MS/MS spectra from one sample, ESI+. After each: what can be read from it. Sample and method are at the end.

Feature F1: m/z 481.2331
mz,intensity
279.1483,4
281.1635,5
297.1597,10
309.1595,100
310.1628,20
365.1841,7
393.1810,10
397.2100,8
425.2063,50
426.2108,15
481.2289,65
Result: Tentative formulas, best first: C19H37N4O8S+, score 0.09. RT 1749 s.

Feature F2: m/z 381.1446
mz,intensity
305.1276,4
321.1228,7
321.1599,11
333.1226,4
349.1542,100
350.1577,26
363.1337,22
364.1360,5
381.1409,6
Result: Ion C21H21N2O5+, likely [M+H]+ of C21H20N2O5; structure open. RT 1741 s.

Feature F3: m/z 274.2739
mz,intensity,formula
57.0702,4,C4H9+
58.0656,13,
59.0688,3,
70.0653,4,
71.0857,3,C5H11+
88.0760,10,
102.0915,3,
106.0862,4,
171.1194,3,
230.2477,5,C14H32NO+
231.2509,30,
232.2539,8,
256.2638,5,C16H34NO+
274.2737,100,C16H36NO2+ precursor
Result: Composition C16H36NO2+; not identified further. Confidence 1.00. RT 1742 s.

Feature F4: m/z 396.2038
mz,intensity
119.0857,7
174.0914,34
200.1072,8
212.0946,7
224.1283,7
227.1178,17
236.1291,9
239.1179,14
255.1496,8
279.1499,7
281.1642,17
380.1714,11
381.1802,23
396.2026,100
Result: Probably not a sample metabolite as such: calcium adduct ion, CaC17H35NO5Na+. Confidence 0.61. RT 1751 s.

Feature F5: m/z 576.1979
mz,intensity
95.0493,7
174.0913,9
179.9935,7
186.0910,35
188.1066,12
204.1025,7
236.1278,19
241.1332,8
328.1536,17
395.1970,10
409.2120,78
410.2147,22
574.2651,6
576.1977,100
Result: Not annotated. RT 1748 s.

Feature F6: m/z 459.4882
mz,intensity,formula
58.0656,17,C3H8N+
119.0855,14,
230.2476,100,C14H32NO+
231.2511,15,
428.2337,9,
459.4870,9,C28H63N2O2+ precursor
Result: Ion formula probably C28H63N2O2+. Confidence 0.71. RT 1750 s.

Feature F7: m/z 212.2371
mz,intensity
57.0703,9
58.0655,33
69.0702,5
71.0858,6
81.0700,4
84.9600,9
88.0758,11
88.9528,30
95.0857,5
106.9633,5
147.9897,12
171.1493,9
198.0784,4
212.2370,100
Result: Ion formula probably C14H30N+. RT 1747 s.

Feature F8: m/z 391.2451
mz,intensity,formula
57.0702,5,C4H9+
71.0858,5,C5H11+
90.9770,3,
149.0233,53,C8H5O3+
150.0267,6,
167.0338,4,C8H7O4+
205.7926,2,
305.1289,3,
364.9878,2,
376.1407,5,
376.2599,8,
377.1491,4,
391.2452,100,C21H36NaO5+ precursor
Result: Ion formula probably C21H36NaO5+. The call may need more than this one scan. Confidence 0.67. RT 1745 s.
Possible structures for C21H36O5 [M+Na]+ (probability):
- 1,2r-diacetoxy-4r-hydroxy-n-heptadeca-16-yne, C#CCCCCCCCCCCCC(O)CC(COC(C)=O)OC(C)=O (0.06)
- [(2R,4R)-2-acetyloxy-1-hydroxyheptadec-16-yn-4-yl] acetate, C#CCCCCCCCCCCCC(CC(CO)OC(C)=O)OC(C)=O (0.06)
- 1,4r-diacetoxy-2r-hydroxy-n-heptadec-16-yne, C#CCCCCCCCCCCCC(CC(O)COC(C)=O)OC(C)=O (0.03)
- other (0.85)

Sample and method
Organism or sample type: Mitragyna speciosa
Mass spectrometer: Q Exactive Plus
Method: positive mode, Q Exactive Plus
Strain: red vein
Material: leaf
Data set: Mitragyna speciosa alkaloid fraction from MeOH crude extract
